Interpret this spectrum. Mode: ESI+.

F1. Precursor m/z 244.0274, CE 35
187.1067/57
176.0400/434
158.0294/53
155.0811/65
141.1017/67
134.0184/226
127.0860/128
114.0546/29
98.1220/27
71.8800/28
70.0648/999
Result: Unknown. The spectrum may be mixed. Elutes at 590 s.

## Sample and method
Source: Homo sapiens
Mass spectrometer: Obitrap ID-X Tribrid
Material: tibial bone
Decomposition stage: Fresh
Clinical group: deceased body donor
Method: HILIC, positive ESI, metabolomics
Time: 2-10 days (fresh, pre-placement)
Title: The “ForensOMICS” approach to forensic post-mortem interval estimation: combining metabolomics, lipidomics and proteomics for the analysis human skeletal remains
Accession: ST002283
